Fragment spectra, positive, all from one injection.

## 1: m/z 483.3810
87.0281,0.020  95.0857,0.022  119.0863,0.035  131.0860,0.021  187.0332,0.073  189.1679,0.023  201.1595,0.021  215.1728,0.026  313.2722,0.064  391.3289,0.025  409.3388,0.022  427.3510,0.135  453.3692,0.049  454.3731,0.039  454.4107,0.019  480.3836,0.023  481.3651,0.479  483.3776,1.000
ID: Precursor loses CH2O to 453.3692. Tentative composition C30H52NaO3+. This scan alone may not settle the call. RT = 9.7 min

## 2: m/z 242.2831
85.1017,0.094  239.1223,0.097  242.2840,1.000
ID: The ion is C16H36N+. This scan alone may not settle the call. RT = 9.7 min

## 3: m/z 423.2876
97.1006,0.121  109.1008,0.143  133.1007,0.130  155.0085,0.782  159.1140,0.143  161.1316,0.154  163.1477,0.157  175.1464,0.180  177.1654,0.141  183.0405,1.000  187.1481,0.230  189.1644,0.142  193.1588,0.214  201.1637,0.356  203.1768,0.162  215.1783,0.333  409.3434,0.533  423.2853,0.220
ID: Fragments with one fitting formula: 163.1477 C12H19+, 161.1316 C12H17+, 109.1008 C8H13+. RT = 9.7 min

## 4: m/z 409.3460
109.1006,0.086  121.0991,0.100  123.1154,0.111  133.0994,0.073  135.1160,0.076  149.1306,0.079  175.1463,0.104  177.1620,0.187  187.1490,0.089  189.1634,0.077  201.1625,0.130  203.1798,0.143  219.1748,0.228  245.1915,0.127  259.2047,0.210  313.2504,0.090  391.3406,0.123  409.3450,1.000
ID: Main product ions: 259.2047 C18H27O+, 201.1625 C15H21+, 177.1620 C13H21+. The ion is C29H45O+. RT = 9.7 min

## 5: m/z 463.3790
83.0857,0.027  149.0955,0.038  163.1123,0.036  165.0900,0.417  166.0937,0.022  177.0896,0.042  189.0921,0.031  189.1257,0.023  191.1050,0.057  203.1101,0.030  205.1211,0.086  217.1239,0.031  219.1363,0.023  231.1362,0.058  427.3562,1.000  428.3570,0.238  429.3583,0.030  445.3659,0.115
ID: Precursor loses H2O to 445.3659, 2 H2O to 427.3562. Main product ions: 445.3659 C29H49O3+, 427.3562 C29H47O2+, 165.0900 C10H13O2+. Tentatively Cc1c(C)c2c(c(C)c1O)CCC(C)(CCCC(C)CCCC(C)(O)CCCC(C)(C)O)O2 or a related isomer (C29H50O4, [M+H]+). RT = 9.8 min.
Possible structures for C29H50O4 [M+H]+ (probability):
Cc1c(C)c2c(c(C)c1O)CCC(C)(CCCC(C)CCCC(C)(O)CCCC(C)(C)O)O2 (37%)
CC1=C(C)C(=O)C(CCC(C)(O)CCCC(C)CCCC(C)CCCC(C)(C)O)=C(C)C1=O (10%)
Cc1c(C)c2c(c(C)c1O)CCC(C)(CCCC(C)CC(O)CC(C)CCCC(C)(C)O)O2 (9%)
Cc1c(C)c2c(c(C)c1O)CC(O)C(C)(CCCC(C)CCCC(C)CCCC(C)CO)O2 (in silico) (4%)
something else (40%)

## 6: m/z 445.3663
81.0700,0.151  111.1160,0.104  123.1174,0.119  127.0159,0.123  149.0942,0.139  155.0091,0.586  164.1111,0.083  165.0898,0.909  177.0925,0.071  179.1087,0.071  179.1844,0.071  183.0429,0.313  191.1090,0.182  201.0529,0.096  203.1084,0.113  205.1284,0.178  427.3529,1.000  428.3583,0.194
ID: Precursor loses H2O to 427.3529. Fragments: 427.3529 C29H47O2+, 165.0898 C10H13O2+. Ion C29H49O3+, likely [M+H]+ of C29H48O3; structure open. RT = 9.8 min

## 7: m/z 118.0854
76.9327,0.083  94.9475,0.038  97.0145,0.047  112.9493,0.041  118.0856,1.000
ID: Tentative composition C5H12NO2+. RT = 9.8 min

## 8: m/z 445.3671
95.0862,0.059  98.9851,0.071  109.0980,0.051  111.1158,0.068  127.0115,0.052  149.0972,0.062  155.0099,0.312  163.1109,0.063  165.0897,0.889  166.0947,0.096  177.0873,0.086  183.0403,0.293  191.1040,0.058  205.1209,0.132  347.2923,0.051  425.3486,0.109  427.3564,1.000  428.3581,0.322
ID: Precursor loses H2O to 427.3564. The ion is C29H49O3+. This scan alone may not settle the call. RT = 9.8 min

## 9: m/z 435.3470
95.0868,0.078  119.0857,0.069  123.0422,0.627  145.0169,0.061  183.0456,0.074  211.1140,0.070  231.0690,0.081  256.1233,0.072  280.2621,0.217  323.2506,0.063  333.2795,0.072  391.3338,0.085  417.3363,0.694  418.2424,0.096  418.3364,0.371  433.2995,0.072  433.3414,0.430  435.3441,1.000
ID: Precursor loses H2O to 417.3363. Fragment formulas: 417.3363 C27H45O3+, 119.0857 C9H11+. Ion C27H47O4+, likely [M+H]+ of C27H46O4; structure open. RT = 9.9 min

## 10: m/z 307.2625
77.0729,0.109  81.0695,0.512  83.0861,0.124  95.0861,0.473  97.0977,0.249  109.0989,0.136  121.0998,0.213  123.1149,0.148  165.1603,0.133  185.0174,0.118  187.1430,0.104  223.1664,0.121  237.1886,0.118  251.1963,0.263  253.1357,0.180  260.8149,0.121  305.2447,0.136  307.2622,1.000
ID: The ion is C20H35O2+. RT = 9.9 min

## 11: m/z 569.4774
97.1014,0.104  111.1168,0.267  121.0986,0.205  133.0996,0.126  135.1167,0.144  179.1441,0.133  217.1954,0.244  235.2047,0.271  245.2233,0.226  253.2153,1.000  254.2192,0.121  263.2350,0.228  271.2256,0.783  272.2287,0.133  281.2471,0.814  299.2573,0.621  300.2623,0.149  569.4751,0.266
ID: Tentative composition C34H65O6+. RT = 9.9 min

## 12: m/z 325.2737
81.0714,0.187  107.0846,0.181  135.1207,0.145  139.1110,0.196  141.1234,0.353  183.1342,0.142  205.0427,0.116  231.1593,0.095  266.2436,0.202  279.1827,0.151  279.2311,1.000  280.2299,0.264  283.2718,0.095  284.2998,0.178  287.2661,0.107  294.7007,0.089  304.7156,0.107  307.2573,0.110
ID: Precursor loses C2H6O to 279.2311. Fragment formulas: 279.2311 C18H31O2+, 139.1110 C9H15O+. Tentative composition C20H37O3+. Some main peaks are unassigned, so the spectrum may be mixed. RT = 9.9 min

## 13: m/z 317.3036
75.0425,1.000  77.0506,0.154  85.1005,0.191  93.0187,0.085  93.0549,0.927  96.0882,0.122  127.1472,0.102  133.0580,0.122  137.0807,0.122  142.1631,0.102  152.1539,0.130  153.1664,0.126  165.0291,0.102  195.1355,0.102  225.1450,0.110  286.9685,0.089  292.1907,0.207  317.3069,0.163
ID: Fragments: 127.1472 C9H19+, 93.0549 C3H9O3+, 85.1005 C6H13+. Tentative composition C19H41O3+. Some main peaks are unassigned, so the spectrum may be mixed. RT = 9.9 min

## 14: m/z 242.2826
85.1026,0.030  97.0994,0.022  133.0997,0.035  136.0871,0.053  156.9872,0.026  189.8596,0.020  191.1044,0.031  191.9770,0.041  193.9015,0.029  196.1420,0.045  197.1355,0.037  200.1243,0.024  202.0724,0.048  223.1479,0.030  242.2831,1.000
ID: The ion is C16H36N+. This scan alone may not settle the call. RT = 9.9 min

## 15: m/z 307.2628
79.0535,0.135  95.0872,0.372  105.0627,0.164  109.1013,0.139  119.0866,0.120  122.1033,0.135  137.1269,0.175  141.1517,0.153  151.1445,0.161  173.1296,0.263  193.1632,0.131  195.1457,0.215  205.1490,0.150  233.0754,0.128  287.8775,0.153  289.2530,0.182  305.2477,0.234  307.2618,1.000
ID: Precursor loses H2O to 289.2530. Fragment formulas: 289.2530 C20H33O+, 109.1013 C8H13+, 79.0535 C6H7+. The ion is C20H35O2+. Some main peaks are unassigned, so the spectrum may be mixed. RT = 9.9 min

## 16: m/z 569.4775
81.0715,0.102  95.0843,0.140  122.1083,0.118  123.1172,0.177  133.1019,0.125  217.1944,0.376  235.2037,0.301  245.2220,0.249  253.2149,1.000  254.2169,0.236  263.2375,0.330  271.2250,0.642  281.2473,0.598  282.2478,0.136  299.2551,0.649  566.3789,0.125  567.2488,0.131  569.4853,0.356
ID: Main product ions: 299.2551 C18H35O3+, 281.2473 C18H33O2+, 271.2250 C16H31O3+, 253.2149 C16H29O2+. Tentative composition C34H65O6+. RT = 9.9 min

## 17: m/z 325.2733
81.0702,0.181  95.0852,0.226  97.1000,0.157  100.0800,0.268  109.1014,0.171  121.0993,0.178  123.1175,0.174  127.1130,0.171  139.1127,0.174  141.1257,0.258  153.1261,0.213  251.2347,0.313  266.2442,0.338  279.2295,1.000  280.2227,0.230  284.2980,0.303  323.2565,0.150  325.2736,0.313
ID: Precursor loses C2H6O to 279.2295. Tentative composition C20H37O3+. RT = 9.9 min

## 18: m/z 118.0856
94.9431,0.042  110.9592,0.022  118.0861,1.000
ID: Tentative composition C5H12NO2+. This scan alone may not settle the call. RT = 9.9 min

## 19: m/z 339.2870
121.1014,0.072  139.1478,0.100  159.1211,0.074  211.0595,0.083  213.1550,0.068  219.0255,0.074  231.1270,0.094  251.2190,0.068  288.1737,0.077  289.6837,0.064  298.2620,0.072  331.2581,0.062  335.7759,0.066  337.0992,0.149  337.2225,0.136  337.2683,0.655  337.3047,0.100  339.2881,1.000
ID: Fragments with one fitting formula: 139.1478 C10H19+, 121.1014 C9H13+. RT = 9.9 min

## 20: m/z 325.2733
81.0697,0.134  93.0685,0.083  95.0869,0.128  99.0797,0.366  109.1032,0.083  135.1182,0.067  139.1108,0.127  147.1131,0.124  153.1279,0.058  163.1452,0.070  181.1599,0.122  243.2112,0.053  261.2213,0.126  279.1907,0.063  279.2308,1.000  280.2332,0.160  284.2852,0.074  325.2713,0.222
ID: Precursor loses C2H6O to 279.2308. The ion is C20H37O3+. This scan alone may not settle the call. RT = 10.0 min

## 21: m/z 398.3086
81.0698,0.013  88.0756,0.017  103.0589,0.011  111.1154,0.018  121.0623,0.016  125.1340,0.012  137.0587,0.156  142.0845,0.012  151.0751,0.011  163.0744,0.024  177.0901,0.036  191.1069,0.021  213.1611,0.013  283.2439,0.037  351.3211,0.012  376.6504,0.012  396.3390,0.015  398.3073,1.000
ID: Fragments with one fitting formula: 111.1154 C8H15+, 88.0756 C4H10NO+, 81.0698 C6H9+. RT = 10.0 min

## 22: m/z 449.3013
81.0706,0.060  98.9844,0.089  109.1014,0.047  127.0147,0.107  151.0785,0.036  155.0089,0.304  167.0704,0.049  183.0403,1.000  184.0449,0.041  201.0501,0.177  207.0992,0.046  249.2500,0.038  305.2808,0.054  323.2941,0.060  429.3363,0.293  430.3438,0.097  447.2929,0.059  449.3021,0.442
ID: Tentative composition C23H46O6P+. RT = 10.0 min.
Possible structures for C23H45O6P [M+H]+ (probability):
CCCCCC=CCC=CCCCCCCCCOCC(O)COP(=O)(O)OCC (in silico) (10%)
CCCCCCCCC=CCCCCCCCC1OCC(COP(=O)(OC)OC)O1 (5%)
something else (85%)

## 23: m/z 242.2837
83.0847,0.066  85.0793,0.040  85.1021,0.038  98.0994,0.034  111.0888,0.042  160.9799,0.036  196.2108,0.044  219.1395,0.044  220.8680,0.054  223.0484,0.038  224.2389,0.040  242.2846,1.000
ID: The ion is C16H36N+. RT = 10.0 min

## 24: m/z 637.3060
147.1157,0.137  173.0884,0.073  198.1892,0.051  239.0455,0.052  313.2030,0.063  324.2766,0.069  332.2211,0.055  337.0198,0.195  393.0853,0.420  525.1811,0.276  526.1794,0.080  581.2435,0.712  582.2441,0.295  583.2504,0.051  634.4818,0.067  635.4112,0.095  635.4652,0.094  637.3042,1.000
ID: Precursor loses C4H8 to 581.2435. Fragments with one fitting formula: 147.1157 C11H15+. RT = 10.0 min

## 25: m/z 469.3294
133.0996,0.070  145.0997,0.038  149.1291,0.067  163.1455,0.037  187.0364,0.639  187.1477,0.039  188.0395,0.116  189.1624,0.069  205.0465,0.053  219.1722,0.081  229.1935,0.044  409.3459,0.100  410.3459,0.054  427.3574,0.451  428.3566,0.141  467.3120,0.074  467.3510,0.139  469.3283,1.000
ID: Tentative composition C28H46NaO4+. RT = 10.0 min

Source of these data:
Organism or sample type: Mus musculus
Acquired on: Bruker impact HD (Q-TOF)
Preparation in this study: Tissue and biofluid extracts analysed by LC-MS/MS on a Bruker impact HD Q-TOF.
Study design: Metabolomics of maternal and fetal tissues and biofluids in a mouse maternal immune stimulation (MIA) model at embryonic day 17.5. Dams were injected with saline or poly(I:C), and many organs were sampled to study the fetomaternal metabolome and the microbiome's role.
Material: feces
Time: embryonic day 17.5
Treatment: poly(I:C) (maternal immune stimulation)
Dataset: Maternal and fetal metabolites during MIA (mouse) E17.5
Keywords: Microbiome, pregnancy, fetomaternal
Repository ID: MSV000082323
